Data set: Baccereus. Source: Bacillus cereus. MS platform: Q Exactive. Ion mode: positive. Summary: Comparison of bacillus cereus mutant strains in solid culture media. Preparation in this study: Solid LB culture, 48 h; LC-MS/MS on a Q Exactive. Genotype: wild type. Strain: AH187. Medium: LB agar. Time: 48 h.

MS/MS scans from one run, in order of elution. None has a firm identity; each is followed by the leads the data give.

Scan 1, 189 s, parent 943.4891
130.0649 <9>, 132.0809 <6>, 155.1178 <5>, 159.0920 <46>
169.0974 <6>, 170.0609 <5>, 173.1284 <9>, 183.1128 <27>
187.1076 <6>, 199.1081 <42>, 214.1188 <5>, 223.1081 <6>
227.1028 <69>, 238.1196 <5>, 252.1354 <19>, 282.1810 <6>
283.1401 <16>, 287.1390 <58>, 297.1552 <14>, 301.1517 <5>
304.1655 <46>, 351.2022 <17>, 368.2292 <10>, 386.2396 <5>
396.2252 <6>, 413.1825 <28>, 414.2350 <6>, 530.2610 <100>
Likely formula C44H66N10O13 ([M+H]+, ion C44H67N10O13+). Class: Polypeptides.
Fragment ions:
304.1655 C16H22N3O3+
287.1390 C16H19N2O3+
282.1810 C14H24N3O3+
252.1354 C12H18N3O3+
238.1196 C11H16N3O3+
227.1028 C10H15N2O4+
223.1081 C11H15N2O3+
214.1188 C9H16N3O3+
199.1081 C9H15N2O3+
187.1076 C8H15N2O3+
183.1128 C9H15N2O2+
173.1284 C8H17N2O2+
170.0609 C11H8NO+
169.0974 C8H13N2O2+
159.0920 C10H11N2+
155.1178 C8H15N2O+
132.0809 C9H10N+
130.0649 C9H8N+

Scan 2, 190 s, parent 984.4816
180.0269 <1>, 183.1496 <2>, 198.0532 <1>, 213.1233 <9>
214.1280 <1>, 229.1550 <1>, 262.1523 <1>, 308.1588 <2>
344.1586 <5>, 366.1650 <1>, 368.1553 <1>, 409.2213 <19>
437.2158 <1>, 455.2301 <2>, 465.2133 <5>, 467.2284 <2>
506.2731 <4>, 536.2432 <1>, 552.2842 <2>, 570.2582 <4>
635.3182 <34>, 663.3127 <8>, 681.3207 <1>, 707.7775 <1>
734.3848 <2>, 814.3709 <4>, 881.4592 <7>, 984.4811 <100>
Ion formula probably C48H67N9NaO12+. Class: Carboxylic acids and derivatives.
Fragment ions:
984.4811 precursor
881.4592 C47H61N8O9+
213.1233 C10H17N2O3+
183.1496 C10H19N2O+

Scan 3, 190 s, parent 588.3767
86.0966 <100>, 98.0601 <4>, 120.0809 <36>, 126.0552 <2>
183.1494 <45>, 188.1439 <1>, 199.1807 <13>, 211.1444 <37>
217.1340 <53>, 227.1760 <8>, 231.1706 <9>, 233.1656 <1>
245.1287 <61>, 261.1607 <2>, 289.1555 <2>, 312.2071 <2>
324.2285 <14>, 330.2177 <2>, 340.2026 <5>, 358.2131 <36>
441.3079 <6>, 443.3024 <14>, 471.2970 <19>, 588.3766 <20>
Tentatively CCC(C)C(NC(=O)C1CCCN1C(=O)C(N)Cc1ccccc1)C(=O)NC(CC(C)C)C(=O)NC(C(=O)O)C(C)C or a related isomer (C31H49N5O6, [M+H]+). Class: Polypeptides.
Fragment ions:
588.3766 precursor
471.2970 C26H39N4O4+
443.3024 C25H39N4O3+
441.3079 C22H41N4O5+
358.2131 C20H28N3O3+
340.2026 C20H26N3O2+
324.2285 C17H30N3O3+
245.1287 C14H17N2O2+
231.1706 C11H23N2O3+
227.1760 C12H23N2O2+
217.1340 C13H17N2O+
211.1444 C11H19N2O2+
199.1807 C11H23N2O+
183.1494 C10H19N2O+
120.0809 C8H10N+
86.0966 C5H12N+
Chance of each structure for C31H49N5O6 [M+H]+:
CCC(C)C(NC(=O)C(NC(=O)C1CCCN1C(=O)C(N)Cc1ccccc1)C(C)CC)C(=O)NC(C(=O)O)C(C)C (0.30)
CCC(C)C(NC(=O)C1CCCN1C(=O)C(N)Cc1ccccc1)C(=O)NC(CC(C)C)C(=O)NC(C(=O)O)C(C)C (0.08)
none of these (0.62)

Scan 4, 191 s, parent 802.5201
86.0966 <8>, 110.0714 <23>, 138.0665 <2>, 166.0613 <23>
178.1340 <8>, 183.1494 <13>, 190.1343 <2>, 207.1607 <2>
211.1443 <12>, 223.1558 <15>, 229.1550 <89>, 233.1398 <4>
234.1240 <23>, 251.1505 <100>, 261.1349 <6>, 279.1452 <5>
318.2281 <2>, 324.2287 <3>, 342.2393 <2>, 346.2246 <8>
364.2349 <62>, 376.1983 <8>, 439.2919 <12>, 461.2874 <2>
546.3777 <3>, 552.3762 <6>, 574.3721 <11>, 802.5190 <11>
Tentatively CC(C)CC(N)C(=O)NC(Cc1cnc[nH]1)C(=O)NC(CC(C)C)C(=O)N1CCCC1C(=O)NC(CC(C)C)C(=O)N1CCCC1C(=O)NC(CC(C)C)C(=O)O or a related isomer (C40H67N9O8, [M+H]+). Class: Polypeptides.
Fragment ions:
802.5190 precursor
346.2246 C18H28N5O2+
261.1349 C13H17N4O2+
251.1505 C12H19N4O2+
234.1240 C12H16N3O2+
233.1398 C12H17N4O+
229.1550 C11H21N2O3+
223.1558 C11H19N4O+
211.1443 C11H19N2O2+
183.1494 C10H19N2O+
178.1340 C10H16N3+
166.0613 C7H8N3O2+
110.0714 C5H8N3+
86.0966 C5H12N+
Chance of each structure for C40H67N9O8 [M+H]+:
CC(C)CC(N)C(=O)NC(Cc1cnc[nH]1)C(=O)NC(CC(C)C)C(=O)N1CCCC1C(=O)NC(CC(C)C)C(=O)N1CCCC1C(=O)NC(CC(C)C)C(=O)O (0.58)
none of these (0.42)

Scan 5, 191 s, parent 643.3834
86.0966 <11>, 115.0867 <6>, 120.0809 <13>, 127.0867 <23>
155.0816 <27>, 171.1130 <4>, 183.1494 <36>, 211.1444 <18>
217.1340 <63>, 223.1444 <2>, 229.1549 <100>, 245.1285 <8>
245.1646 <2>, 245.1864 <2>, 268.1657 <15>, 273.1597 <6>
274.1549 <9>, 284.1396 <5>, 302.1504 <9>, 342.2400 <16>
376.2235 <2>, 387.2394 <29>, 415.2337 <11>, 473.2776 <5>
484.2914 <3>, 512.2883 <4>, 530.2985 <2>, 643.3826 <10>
Tentatively CCC(C)C(NC(=O)C1CCCN1C(=O)C(Cc1ccccc1)NC(=O)C1CCCN1C(=O)CN)C(=O)NC(CC(C)C)C(=O)O or a related isomer (C33H50N6O7, [M+H]+). Class: Polypeptides.
Fragment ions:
643.3826 precursor
473.2776 C25H37N4O5+
415.2337 C22H31N4O4+
342.2400 C17H32N3O4+
302.1504 C16H20N3O3+
284.1396 C16H18N3O2+
274.1549 C15H20N3O2+
273.1597 C16H21N2O2+
268.1657 C13H22N3O3+
245.1285 C14H17N2O2+
229.1549 C11H21N2O3+
217.1340 C13H17N2O+
211.1444 C11H19N2O2+
183.1494 C10H19N2O+
171.1130 C8H15N2O2+
155.0816 C7H11N2O2+
127.0867 C6H11N2O+
120.0809 C8H10N+
115.0867 C5H11N2O+
86.0966 C5H12N+

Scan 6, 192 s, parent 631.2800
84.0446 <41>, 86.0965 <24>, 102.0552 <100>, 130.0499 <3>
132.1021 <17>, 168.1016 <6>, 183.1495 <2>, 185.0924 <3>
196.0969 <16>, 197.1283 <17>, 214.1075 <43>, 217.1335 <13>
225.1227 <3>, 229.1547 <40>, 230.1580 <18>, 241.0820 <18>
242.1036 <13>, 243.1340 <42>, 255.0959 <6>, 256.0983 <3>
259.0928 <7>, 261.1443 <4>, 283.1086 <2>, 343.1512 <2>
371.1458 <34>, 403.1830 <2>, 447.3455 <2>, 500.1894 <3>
Likely formula C27H42N4O13 ([M+H]+, ion C27H43N4O13+). Class: Carboxylic acids and derivatives.
Fragment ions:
371.1458 C16H23N2O8+
259.0928 C10H15N2O6+
243.1340 C11H19N2O4+
242.1036 C11H16NO5+
241.0820 C10H13N2O5+
229.1547 C11H21N2O3+
217.1335 C13H17N2O+
214.1075 C10H16NO4+
197.1283 C10H17N2O2+
196.0969 C10H14NO3+
168.1016 C9H14NO2+
132.1021 C6H14NO2+
102.0552 C4H8NO2+
86.0965 C5H12N+
84.0446 C4H6NO+
Chance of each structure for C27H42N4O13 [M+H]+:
CC(C)CC(NC(=O)C(CCC(=O)O)NC(=O)C(CCC(=O)O)NC(=O)C(CC(C)C)NC(=O)C(=O)CCC(=O)O)C(=O)O (in silico) (0.10)
CCC(C)C(NC(=O)C(CCC(=O)O)NC(=O)C(CCC(=O)O)NC(=O)C(CC(C)C)NC(=O)C(=O)CCC(=O)O)C(=O)O (in silico) (0.03)
none of these (0.87)

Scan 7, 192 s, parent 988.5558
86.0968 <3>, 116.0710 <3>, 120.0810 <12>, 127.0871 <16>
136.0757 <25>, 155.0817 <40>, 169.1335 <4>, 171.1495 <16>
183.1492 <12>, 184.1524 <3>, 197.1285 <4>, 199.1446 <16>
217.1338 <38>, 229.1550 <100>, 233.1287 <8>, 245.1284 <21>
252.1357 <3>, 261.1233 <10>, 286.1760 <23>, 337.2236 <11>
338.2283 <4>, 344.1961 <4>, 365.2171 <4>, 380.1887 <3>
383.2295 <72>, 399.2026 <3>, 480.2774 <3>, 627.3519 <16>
Fragments with one fitting formula: 171.1495 C9H19N2O+, 155.0817 C7H11N2O2+, 136.0757 C8H10NO+, 127.0871 C6H11N2O+, 120.0810 C8H10N+.

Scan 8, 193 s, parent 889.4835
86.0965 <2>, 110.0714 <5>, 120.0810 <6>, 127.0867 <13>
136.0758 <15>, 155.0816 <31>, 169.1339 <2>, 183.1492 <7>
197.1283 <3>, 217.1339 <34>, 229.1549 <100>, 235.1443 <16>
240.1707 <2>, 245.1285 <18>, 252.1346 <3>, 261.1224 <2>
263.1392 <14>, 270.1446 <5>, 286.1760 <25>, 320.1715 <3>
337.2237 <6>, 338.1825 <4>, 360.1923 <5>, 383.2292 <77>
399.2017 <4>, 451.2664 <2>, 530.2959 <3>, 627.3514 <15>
Tentatively CCC(C)C(NC(=O)C1CCCN1C(=O)CNC(=O)C1CCCN1C(=O)C(Cc1ccccc1)NC(=O)C1CCCN1C(=O)C(Cc1ccc(O)cc1)NC(=O)C(N)C(C)C)C(=O)O or a related isomer (C46H64N8O10, [M+H]+). Class: Carboxylic acids and derivatives.
Fragment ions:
286.1760 C13H24N3O4+
270.1446 C12H20N3O4+
263.1392 C14H19N2O3+
245.1285 C14H17N2O2+
235.1443 C13H19N2O2+
229.1549 C11H21N2O3+
217.1339 C13H17N2O+
183.1492 C10H19N2O+
155.0816 C7H11N2O2+
136.0758 C8H10NO+
127.0867 C6H11N2O+
120.0810 C8H10N+
110.0714 C5H8N3+
Chance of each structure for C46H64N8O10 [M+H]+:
CCC(C)C(NC(=O)C1CCCN1C(=O)CNC(=O)C1CCCN1C(=O)C(Cc1ccccc1)NC(=O)C1CCCN1C(=O)C(Cc1ccc(O)cc1)NC(=O)C(N)C(C)C)C(=O)O (0.37)
CCC(C)C(NC(=O)C1CCCN1C(=O)CNC(=O)C1CCCN1C(=O)C(Cc1ccccc1)NC(=O)C1CCCN1C(=O)C(NC(=O)C(N)Cc1ccc(O)cc1)C(C)C)C(=O)O (in silico) (0.03)
none of these (0.60)

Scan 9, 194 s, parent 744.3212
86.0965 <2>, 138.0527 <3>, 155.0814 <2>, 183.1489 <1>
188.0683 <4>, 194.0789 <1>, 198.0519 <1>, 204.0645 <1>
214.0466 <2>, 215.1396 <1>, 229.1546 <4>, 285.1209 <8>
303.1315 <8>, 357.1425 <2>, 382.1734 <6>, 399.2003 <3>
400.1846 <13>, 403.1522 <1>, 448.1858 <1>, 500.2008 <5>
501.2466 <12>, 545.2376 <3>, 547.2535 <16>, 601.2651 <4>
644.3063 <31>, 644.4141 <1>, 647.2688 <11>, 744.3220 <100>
Likely formula C37H47N5O10 ([M+Na]+, ion C37H47N5NaO10+).
Fragment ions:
744.3220 precursor
229.1546 C11H21N2O3+
214.0466 C7H8N3O5+
188.0683 C9H11NNaO2+
155.0814 C7H11N2O2+
138.0527 C5H9NNaO2+
86.0965 C5H12N+

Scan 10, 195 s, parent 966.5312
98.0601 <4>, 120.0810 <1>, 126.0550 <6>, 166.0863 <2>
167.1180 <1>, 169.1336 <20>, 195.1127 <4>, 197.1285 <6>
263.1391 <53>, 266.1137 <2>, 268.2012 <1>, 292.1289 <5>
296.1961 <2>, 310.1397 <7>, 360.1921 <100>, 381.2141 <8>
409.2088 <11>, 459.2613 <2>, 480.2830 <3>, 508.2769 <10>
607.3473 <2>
Likely formula C48H71N9O12 ([M+H]+, ion C48H72N9O12+).
Fragment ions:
310.1397 C14H20N3O5+
292.1289 C14H18N3O4+
263.1391 C14H19N2O3+
197.1285 C10H17N2O2+
169.1336 C9H17N2O+
126.0550 C6H8NO2+
98.0601 C5H8NO+

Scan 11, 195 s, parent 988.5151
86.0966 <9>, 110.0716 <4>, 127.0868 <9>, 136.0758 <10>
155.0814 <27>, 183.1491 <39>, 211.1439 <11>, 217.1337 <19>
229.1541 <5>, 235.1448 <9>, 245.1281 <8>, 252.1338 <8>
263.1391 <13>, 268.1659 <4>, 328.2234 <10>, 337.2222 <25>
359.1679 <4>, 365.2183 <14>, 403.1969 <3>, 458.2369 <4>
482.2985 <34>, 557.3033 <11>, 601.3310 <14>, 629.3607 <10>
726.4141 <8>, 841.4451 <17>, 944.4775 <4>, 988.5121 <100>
Likely formula C48H71N9O12 ([M+Na]+, ion C48H71N9NaO12+). Another ion of the same compound would help confirm this.
Fragment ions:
988.5121 precursor
944.4775 C47H67N7NaO12+
268.1659 C13H22N3O3+
263.1391 C14H19N2O3+
252.1338 C12H18N3O3+
245.1281 C14H17N2O2+
235.1448 C13H19N2O2+
229.1541 C11H21N2O3+
217.1337 C13H17N2O+
211.1439 C11H19N2O2+
183.1491 C10H19N2O+
155.0814 C7H11N2O2+
136.0758 C8H10NO+
127.0868 C6H11N2O+
110.0716 C5H8N3+
86.0966 C5H12N+

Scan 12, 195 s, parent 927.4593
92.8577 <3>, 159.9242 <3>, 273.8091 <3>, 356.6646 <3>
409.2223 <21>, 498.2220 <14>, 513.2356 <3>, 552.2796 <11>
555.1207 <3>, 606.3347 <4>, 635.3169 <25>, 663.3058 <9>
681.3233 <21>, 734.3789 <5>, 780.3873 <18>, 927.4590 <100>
Tentatively CC(NC(=O)C(N)C(C)C)C(=O)N1CCCC1C(=O)NC(Cc1ccccc1)C(=O)N1CCCC1C(=O)NC(CCC(=O)O)C(=O)NC(C(=O)NC(Cc1ccccc1)C(=O)O)C(C)C or a related isomer (C46H64N8O11, [M+Na]+). Class: Carboxylic acids and derivatives. Another ion of the same compound would help confirm this.

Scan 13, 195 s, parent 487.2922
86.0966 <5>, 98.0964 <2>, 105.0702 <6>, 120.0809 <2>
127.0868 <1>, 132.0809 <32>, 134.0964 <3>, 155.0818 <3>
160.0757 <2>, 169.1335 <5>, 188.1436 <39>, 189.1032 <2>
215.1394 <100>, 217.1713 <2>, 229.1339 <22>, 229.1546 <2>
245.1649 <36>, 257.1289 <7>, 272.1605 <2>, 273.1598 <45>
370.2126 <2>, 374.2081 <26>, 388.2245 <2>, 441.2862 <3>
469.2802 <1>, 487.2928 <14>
Likely formula C26H38N4O5 ([M+H]+, ion C26H39N4O5+).
Fragment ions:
487.2928 precursor
374.2081 C20H28N3O4+
273.1598 C16H21N2O2+
257.1289 C15H17N2O2+
245.1649 C15H21N2O+
229.1339 C14H17N2O+
215.1394 C10H19N2O3+
188.1436 C13H18N+
169.1335 C9H17N2O+
132.0809 C9H10N+
105.0702 C8H9+
86.0966 C5H12N+

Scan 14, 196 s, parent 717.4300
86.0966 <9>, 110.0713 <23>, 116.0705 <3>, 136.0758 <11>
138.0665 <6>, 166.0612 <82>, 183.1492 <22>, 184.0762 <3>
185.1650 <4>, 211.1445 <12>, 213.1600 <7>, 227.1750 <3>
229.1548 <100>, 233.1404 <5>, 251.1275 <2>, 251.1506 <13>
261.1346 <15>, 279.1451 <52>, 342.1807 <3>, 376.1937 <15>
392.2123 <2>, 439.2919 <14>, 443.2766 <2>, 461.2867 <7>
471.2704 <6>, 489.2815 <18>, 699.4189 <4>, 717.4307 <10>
Likely formula C35H56N8O8 ([M+H]+, ion C35H57N8O8+).
Fragment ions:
717.4307 precursor
489.2815 C24H37N6O5+
376.1937 C13H26N7O6+
251.1506 C12H19N4O2+
233.1404 C12H17N4O+
229.1548 C11H21N2O3+
213.1600 C11H21N2O2+
211.1445 C11H19N2O2+
183.1492 C10H19N2O+
166.0612 C7H8N3O2+
138.0665 C6H8N3O+
136.0758 C8H10NO+
110.0713 C5H8N3+
86.0966 C5H12N+

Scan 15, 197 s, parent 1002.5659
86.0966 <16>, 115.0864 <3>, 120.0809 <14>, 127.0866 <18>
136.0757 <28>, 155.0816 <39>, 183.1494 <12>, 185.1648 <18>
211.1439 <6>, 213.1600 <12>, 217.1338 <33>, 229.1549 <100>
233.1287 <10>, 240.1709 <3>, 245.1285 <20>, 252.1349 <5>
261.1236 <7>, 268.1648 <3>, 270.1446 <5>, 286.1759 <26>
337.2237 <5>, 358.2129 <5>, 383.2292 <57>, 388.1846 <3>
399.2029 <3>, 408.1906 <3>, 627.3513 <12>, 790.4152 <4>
Ion formula probably C52H76N9O11+.
Fragment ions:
358.2129 C20H28N3O3+
286.1759 C13H24N3O4+
270.1446 C12H20N3O4+
261.1236 C14H17N2O3+
252.1349 C12H18N3O3+
245.1285 C14H17N2O2+
233.1287 C13H17N2O2+
229.1549 C11H21N2O3+
217.1338 C13H17N2O+
213.1600 C11H21N2O2+
211.1439 C11H19N2O2+
185.1648 C10H21N2O+
183.1494 C10H19N2O+
155.0816 C7H11N2O2+
136.0757 C8H10NO+
127.0866 C6H11N2O+
120.0809 C8H10N+
86.0966 C5H12N+

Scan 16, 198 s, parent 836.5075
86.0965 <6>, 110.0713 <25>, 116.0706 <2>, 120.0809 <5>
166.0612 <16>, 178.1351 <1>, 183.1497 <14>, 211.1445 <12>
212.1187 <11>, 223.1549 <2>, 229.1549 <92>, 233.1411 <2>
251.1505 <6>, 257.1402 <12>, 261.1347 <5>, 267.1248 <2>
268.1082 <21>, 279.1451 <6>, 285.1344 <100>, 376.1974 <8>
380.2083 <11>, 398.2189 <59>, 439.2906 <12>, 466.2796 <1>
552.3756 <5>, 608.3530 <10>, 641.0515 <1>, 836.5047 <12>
Fragments with one fitting formula: 110.0713 C5H8N3+, 86.0965 C5H12N+.

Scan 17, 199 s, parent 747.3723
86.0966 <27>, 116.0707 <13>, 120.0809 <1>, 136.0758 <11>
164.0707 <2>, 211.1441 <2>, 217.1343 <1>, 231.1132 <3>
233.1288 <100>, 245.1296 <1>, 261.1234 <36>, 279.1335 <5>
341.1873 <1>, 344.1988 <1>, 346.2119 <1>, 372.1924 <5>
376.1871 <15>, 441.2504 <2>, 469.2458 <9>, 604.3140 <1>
Likely formula C39H50N6O9 ([M+H]+, ion C39H51N6O9+).
Fragment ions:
376.1871 C19H26N3O5+
372.1924 C20H26N3O4+
279.1335 C14H19N2O4+
261.1234 C14H17N2O3+
233.1288 C13H17N2O2+
136.0758 C8H10NO+
116.0707 C5H10NO2+
86.0966 C5H12N+

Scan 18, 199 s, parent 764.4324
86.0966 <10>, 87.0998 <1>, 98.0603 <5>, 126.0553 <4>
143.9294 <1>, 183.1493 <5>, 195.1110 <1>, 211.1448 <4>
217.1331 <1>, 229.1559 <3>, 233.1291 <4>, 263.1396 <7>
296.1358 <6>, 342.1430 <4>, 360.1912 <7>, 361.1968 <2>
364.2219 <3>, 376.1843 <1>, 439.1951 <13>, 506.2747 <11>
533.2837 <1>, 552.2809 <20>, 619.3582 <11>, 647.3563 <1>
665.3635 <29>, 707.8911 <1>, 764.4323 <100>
Tentatively CCC(C)C(NC(=O)C(NC(=O)C1CCCN1C(=O)C(Cc1ccccc1)NC(=O)C1CCCN1C(=O)CN)C(C)CC)C(=O)NC(C(=O)O)C(C)C or a related isomer (C38H59N7O8, [M+Na]+). Class: Polypeptides.
Fragment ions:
764.4323 precursor
296.1358 C12H18N5O4+
263.1396 C14H19N2O3+
233.1291 C13H17N2O2+
211.1448 C11H19N2O2+
183.1493 C10H19N2O+
126.0553 C6H8NO2+
98.0603 C5H8NO+
86.0966 C5H12N+
Chance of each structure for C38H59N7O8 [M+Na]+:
CCC(C)C(NC(=O)C(NC(=O)C1CCCN1C(=O)C(Cc1ccccc1)NC(=O)C1CCCN1C(=O)CN)C(C)CC)C(=O)NC(C(=O)O)C(C)C (0.18)
CCC(C)C(NC(=O)C1CCCN1C(=O)C(Cc1ccccc1)NC(=O)C1CCCN1C(=O)CN)C(=O)NC(CC(C)C)C(=O)NC(C(=O)O)C(C)C (0.06)
none of these (0.76)

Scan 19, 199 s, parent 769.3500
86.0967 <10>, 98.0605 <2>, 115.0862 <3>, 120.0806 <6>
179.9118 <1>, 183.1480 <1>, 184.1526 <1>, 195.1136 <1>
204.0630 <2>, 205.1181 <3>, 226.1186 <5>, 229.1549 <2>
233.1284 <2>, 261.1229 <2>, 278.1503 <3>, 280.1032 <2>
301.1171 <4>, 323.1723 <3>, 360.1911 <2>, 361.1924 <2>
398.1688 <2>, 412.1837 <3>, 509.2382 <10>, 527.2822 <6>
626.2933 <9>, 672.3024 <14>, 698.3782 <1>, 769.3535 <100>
Likely formula C39H50N6O9 ([M+Na]+, ion C39H50N6NaO9+). Another ion of the same compound would help confirm this.
Fragment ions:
769.3535 precursor
278.1503 C14H20N3O3+
261.1229 C14H17N2O3+
233.1284 C13H17N2O2+
229.1549 C11H21N2O3+
226.1186 C10H16N3O3+
204.0630 C9H11NNaO3+
195.1136 C10H15N2O2+
184.1526 C6H19N5Na+
120.0806 C8H10N+
115.0862 C5H11N2O+
98.0605 C5H8NO+
86.0967 C5H12N+
